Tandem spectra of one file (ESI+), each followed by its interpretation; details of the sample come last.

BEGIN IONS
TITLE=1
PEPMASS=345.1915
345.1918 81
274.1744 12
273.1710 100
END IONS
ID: Best ion formula, uncertain: C21H29O2S+. A better scan would help confirm this. Observed at 4.0 min.
Ranked candidates for C21H28O2S [M+H]+: CC(=O)C1CCC2C3CC4SCC5(CCC(=O)C=C45)C3CCC12C 0.25; CC(=O)C1CCC2C3CC4=C5CC(=O)CCC5(CS4)C3CCC12C 0.05; other 0.70
Peak assignments: 345.1918 C21H29O2S+ precursor; 273.1710 C18H25S+

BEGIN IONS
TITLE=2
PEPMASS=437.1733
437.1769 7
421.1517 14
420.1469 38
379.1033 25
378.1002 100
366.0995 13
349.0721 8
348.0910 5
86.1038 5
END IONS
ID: Formula candidates: C16H29N4O8S+ (80% of fragment height). Mass differences fit NH3 to 420.1469, C3H9N to 378.1002. Observed at 4.0 min.

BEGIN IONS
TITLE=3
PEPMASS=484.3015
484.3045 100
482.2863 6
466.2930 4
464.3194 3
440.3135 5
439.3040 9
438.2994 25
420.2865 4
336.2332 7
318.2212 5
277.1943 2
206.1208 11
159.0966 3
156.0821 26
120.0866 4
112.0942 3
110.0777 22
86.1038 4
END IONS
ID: Mass differences fit H2O to 466.2930, CO2 to 440.3135, CH2O2 to 438.2994, CH2O2 + H2O to 420.2865. By mass alone: 156.0821 C11H10N+. Observed at 4.0 min.

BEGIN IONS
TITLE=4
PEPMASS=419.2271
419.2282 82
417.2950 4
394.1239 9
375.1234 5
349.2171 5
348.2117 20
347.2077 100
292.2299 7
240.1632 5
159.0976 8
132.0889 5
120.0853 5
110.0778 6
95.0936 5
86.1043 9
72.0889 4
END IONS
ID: Ion C18H36NaO9+, likely [M+Na]+ of C18H36O9; structure open. A better scan would help confirm this. Observed at 4.0 min.
Ranked candidates for C18H36O9 [M+Na]+: CCCOCCOCCOCCOCCOCCOCCOCCC(=O)O 0.05; O=C(O)CCOCCCOCCCOCCCOCCCOCC(O)CO (in silico) 0.03; CC(C)OCCOCCOCCOCCOCCOCCOCCC(=O)O 0.03; other 0.89

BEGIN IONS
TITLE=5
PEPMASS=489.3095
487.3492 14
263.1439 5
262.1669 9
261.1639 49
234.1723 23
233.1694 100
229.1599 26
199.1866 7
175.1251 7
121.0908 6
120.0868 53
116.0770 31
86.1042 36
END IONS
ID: Ion C26H41N4O5+, likely [M+H]+ of C26H40N4O5; structure open. Some main peaks are unassigned, so the spectrum may be mixed. Observed at 4.1 min.

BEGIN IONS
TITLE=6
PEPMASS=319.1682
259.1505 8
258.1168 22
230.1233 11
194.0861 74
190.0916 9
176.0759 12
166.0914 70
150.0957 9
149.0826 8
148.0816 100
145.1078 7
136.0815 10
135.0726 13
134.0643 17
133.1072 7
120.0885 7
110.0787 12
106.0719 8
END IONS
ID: Composition C17H23N2O4+; not identified further. A better scan would help confirm this. Some main peaks are unassigned, so the spectrum may be mixed. Observed at 4.1 min.

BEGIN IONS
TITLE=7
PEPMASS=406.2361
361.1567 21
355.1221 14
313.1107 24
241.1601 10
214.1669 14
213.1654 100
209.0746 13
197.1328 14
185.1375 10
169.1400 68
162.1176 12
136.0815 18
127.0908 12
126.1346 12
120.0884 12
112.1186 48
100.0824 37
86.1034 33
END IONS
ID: Best ion formula, uncertain: C21H32N3O5+. A better scan would help confirm this. Some main peaks are unassigned, so the spectrum may be mixed. Observed at 4.1 min.

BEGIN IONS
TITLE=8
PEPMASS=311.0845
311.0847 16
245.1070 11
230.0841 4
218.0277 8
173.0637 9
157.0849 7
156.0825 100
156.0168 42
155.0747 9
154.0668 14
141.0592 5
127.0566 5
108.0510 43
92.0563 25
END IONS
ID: Likely Sulfadimethoxine, COc1cc(NS(=O)(=O)c2ccc(N)cc2)nc(OC)n1 (C12H14N4O4S, [M+H]+). Likely class: Benzene and substituted derivatives. Observed at 4.1 min.
Ranked candidates for C12H14N4O4S [M+H]+: Sulfadimethoxine, COc1cc(NS(=O)(=O)c2ccc(N)cc2)nc(OC)n1 0.80; Sulfadoxine, COc1ncnc(NS(=O)(=O)c2ccc(N)cc2)c1OC 0.08; sulphamoprine, COc1cc(OC)nc(NS(=O)(=O)c2ccc(N)cc2)n1 0.07; other 0.05
Peak assignments: 311.0847 C12H15N4O4S+ precursor; 245.1070 C12H13N4O2+; 218.0277 C11H8NO2S+; 173.0637 C8H13O2S+; 156.0825 C11H10N+

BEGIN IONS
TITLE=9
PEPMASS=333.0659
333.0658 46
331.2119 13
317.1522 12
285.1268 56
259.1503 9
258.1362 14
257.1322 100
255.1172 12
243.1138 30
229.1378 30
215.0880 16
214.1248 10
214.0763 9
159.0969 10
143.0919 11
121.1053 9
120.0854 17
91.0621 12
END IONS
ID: Best ion formula, uncertain: C12H14N4NaO4S+. A better scan would help confirm this. Some main peaks are unassigned, so the spectrum may be mixed. Observed at 4.1 min.

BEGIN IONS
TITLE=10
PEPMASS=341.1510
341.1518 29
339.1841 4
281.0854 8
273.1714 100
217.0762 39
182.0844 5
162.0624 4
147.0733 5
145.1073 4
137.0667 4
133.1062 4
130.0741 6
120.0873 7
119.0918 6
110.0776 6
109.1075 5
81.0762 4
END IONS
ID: Best ion formula, uncertain: C17H22N2NaO4+. This ion alone may not settle the call. Some main peaks are unassigned, so the spectrum may be mixed. Observed at 4.1 min.

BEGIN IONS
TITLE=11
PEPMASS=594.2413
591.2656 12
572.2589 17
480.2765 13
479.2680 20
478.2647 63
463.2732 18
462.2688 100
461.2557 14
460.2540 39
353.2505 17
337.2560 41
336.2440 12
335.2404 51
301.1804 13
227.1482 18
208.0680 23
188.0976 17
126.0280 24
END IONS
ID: Best ion formula, uncertain: C26H44NO10S2+. Observed at 4.1 min.
Ranked candidates for C26H43NO10S2 [M+H]+: CC(CCC(=O)NCCS(=O)(=O)O)C1CCC2C3C(O)C=C4CC(OS(=O)(=O)O)CCC4(C)C3CC(O)C12C 0.30; other 0.70
Peak assignments: 301.1804 C19H25O3+; 227.1482 C13H23OS+

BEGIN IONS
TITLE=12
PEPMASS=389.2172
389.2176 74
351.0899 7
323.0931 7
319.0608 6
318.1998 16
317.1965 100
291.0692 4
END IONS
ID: Ion C17H34NaO8+, likely [M+Na]+ of C17H34O8; structure open. A better scan would help confirm this. Observed at 4.2 min.
Ranked candidates for C17H34O8 [M+Na]+: CCCCOCCOCCOCCOCCOCCOCCC(=O)O 0.23; other 0.77

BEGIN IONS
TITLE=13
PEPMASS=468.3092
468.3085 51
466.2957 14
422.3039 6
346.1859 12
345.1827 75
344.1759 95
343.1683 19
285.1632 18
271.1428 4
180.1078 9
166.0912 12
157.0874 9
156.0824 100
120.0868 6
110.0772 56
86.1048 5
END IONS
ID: Best ion formula, uncertain: C24H42N3O6+. A better scan would help confirm this. Some main peaks are unassigned, so the spectrum may be mixed. Observed at 4.2 min.

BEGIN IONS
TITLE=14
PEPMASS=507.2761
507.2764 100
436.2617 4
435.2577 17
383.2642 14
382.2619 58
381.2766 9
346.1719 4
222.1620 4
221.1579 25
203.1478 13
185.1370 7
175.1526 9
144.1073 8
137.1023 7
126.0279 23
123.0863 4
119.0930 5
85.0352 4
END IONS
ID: Best ion formula, uncertain: C23H43N2O8S+. Observed at 4.2 min.
Peak assignments: 507.2764 C23H43N2O8S+ precursor; 435.2577 C20H39N2O6S+; 381.2766 C21H37N2O4+; 346.1719 C16H28NO5S+; 221.1579 C11H25O2S+; 203.1478 C11H23OS+; 185.1370 C11H21S+

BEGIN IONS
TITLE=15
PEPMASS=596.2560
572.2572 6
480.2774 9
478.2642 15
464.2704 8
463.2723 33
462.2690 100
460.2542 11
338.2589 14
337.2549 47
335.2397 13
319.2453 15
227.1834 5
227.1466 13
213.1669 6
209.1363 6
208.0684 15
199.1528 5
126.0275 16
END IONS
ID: Tentatively 3-Sulfocholyltaurine, CC(CCC(=O)NCCS(=O)(=O)O)C1CCC2C3C(O)CC4CC(OS(=O)(=O)O)CCC4(C)C3CC(O)C12C or a related isomer (C26H45NO10S2, [M+H]+). Observed at 4.2 min.
Ranked candidates for C26H45NO10S2 [M+H]+: 3-Sulfocholyltaurine, CC(CCC(=O)NCCS(=O)(=O)O)C1CCC2C3C(O)CC4CC(OS(=O)(=O)O)CCC4(C)C3CC(O)C12C 0.40; CC(CCC(=O)NCCS(=O)(=O)O)C1CCC2C3C(OS(=O)(=O)O)CC4CC(O)CCC4(C)C3CC(O)C12C 0.13; CC(CCC(=O)NCCS(=O)(=O)O)C1CCC2C3C(OS(=O)(=O)O)C(O)C4CC(O)CCC4(C)C3CCC12C 0.06; other 0.41
Peak assignments: 462.2690 C22H40NO9+; 227.1834 C14H27S+; 227.1466 C13H23OS+; 209.1363 C13H21S+; 199.1528 C12H23S+

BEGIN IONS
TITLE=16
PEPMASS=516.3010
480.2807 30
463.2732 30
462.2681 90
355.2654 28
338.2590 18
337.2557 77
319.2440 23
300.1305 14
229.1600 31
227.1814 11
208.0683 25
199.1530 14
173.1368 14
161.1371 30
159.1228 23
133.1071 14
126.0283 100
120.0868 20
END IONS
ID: Composition C26H46NO7S+; not identified further. Observed at 4.2 min.
Peak assignments: 480.2807 C26H42NO5S+; 462.2681 C26H40NO4S+; 319.2440 C24H31+; 300.1305 C14H22NO4S+; 229.1600 C16H21O+; 227.1814 C17H23+; 199.1530 C12H23S+; 173.1368 C10H21S+; 161.1371 C9H21S+

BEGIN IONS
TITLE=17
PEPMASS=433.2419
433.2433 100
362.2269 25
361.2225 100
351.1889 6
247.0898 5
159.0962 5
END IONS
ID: Best ion formula, uncertain: C19H38NaO9+. Observed at 4.3 min.
Ranked candidates for C19H38O9 [M+Na]+: CCCCOCCOCCOCCOCCOCCOCCOCCC(=O)O 0.23; other 0.77

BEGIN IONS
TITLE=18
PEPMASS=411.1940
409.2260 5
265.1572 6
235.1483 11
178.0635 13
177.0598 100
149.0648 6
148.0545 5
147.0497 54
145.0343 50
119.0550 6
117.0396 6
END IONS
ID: Tentatively COc1cc(C=CC(=O)NCCCCNC(=O)C=Cc2ccc(O)cc2)ccc1O (C23H26N2O5, [M+H]+). Observed at 4.3 min.

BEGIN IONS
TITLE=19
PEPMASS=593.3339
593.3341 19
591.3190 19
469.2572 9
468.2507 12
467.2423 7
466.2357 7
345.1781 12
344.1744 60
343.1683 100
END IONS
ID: Ion C33H45N4O6+, likely [M+H]+ of C33H44N4O6; structure open. Observed at 4.4 min.
Ranked candidates for C33H44N4O6 [M+H]+: CCC1=C(C)C(=O)NC1CC1=NC(=Cc2[nH]c(CC3NC(=O)C(CC)C3C)c(C)c2CCC(=O)O)C(CCC(=O)O)=C1C (in silico) 0.12; CCC=C(C)C(Cc1[nH]c(C=C2N=C(CC3NC(=O)C(C)=C3CC)C(C)=C2CCC(=O)O)c(CCC(=O)O)c1C)NC=O 0.04; other 0.84
Peak assignments: 593.3341 C33H45N4O6+ precursor; 469.2572 C28H37O6+; 468.2507 C26H34N3O5+; 467.2423 C28H35O6+; 466.2357 C26H32N3O5+

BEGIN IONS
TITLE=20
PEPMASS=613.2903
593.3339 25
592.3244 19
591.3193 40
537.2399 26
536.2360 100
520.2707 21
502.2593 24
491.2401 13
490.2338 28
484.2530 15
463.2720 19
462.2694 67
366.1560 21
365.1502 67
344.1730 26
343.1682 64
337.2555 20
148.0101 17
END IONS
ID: Best ion formula, uncertain: C26H49N2O10S2+. This ion alone may not settle the call. Observed at 4.4 min.
Peak assignments: 536.2360 C24H42NO8S2+; 490.2338 C23H40NO6S2+; 365.1502 C16H29O5S2+

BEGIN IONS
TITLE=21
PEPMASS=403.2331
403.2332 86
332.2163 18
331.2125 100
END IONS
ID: Ion C18H36NaO8+, likely [M+Na]+ of C18H36O8; structure open. Observed at 4.4 min.
Ranked candidates for C18H36O8 [M+Na]+: CC(O)COC(C)COC(C)COC(C)COC(C)COCCC(=O)O 0.30; CCC(C)COCCOCCOCCOCCOCCOCCC(=O)O 0.12; CC(O)COC(C)COC(C)COC(C)COC(C)COC(C)C(=O)O (in silico) 0.03; other 0.55

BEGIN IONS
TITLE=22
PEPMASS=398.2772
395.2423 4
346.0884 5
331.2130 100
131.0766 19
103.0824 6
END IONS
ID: Ion C18H40NO8+, likely [M+NH4]+ of C18H36O8; structure open. This ion alone may not settle the call. Observed at 4.5 min.
Peak assignments: 331.2130 C17H31O6+

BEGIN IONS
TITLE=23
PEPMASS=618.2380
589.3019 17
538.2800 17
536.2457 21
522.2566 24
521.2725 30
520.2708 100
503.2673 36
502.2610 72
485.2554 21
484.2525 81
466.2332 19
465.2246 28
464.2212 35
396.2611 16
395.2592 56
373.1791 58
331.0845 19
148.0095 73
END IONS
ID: Best ion formula, uncertain: C26H45NNaO10S2+. Observed at 4.6 min.
Ranked candidates for C26H45NO10S2 [M+Na]+: 3-Sulfocholyltaurine, CC(CCC(=O)NCCS(=O)(=O)O)C1CCC2C3C(O)CC4CC(OS(=O)(=O)O)CCC4(C)C3CC(O)C12C 0.20; other 0.80
Peak assignments: 538.2800 C26H45NNaO7S+

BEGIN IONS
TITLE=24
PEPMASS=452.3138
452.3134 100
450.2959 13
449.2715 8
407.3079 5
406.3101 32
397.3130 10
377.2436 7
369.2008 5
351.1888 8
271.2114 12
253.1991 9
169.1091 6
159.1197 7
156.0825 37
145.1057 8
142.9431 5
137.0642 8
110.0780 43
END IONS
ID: Composition C24H42N3O5+; not identified further. A better scan would help confirm this. Observed at 4.6 min.

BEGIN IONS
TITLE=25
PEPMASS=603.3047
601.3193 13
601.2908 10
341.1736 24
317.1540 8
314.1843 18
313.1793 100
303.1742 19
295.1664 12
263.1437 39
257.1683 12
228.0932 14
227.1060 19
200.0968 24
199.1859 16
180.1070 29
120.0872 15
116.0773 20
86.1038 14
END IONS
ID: Best ion formula, uncertain: C30H43N4O9+. Observed at 4.6 min.
Peak assignments: 341.1736 C16H25N2O6+; 295.1664 C15H23N2O4+; 263.1437 C19H19O+; 257.1683 C16H21N2O+

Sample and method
Source: Mus musculus
Instrument: impact
Preparation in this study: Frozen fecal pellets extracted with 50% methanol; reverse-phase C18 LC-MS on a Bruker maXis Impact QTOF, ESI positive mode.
Run details: material: feces; extract: 50% methanol; health: Chagas disease (infected); method: LC-MS C18 positive ESI, maXis Impact; infection phase: pre; treatment: Trypanosoma cruzi infection (CL+Luc); latitude and longitude as deposited: 32.84 N, 117.26 W; time: day 0 post-infection
MassIVE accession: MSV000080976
